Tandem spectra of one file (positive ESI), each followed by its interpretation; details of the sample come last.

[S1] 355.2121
msms = [(97.101,49,"C7H13+"),(107.085,170,"C8H11+"),(113.060,36),(121.101,94,"C9H13+"),(123.076,47),(149.096,76,"C10H13O+"),(150.062,40),(167.106,1000,"C10H15O2+ loss of C9H16O4"),(168.109,94),(171.100,125),(189.115,92),(191.143,46,"C13H19O+ loss of C6H12O5"),(195.099,44),(319.229,39),(337.200,105,"C19H29O5+ loss of H2O"),(338.200,40),(353.185,70),(353.222,89)]
Result: Tentative composition C19H31O6+. A better scan would help confirm this. Elutes at 4.5 min.

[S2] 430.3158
msms = [(83.049,120,"C5H7O+"),(99.043,107,"C5H7O2+"),(125.095,163,"C8H13O+"),(133.102,110),(157.098,176),(171.104,110,"C12H13N+•"),(227.126,118),(245.140,263),(335.178,123),(351.194,112),(377.269,537,"C23H37O4+ loss of 2 H2O + NH3"),(378.272,126),(395.279,1000,"C23H39O5+ loss of H2O + NH3"),(396.276,210),(413.220,121),(413.255,180),(428.265,293),(430.313,228,"C23H44NO6+ precursor")]
Result: Tentative composition C23H44NO6+. Elutes at 4.5 min.

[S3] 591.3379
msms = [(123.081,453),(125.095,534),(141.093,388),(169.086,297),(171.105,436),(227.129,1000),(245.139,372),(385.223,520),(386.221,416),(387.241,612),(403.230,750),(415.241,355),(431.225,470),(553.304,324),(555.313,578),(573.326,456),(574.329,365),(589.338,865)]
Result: Mass differences fit H2O to 573.326. Elutes at 4.5 min.
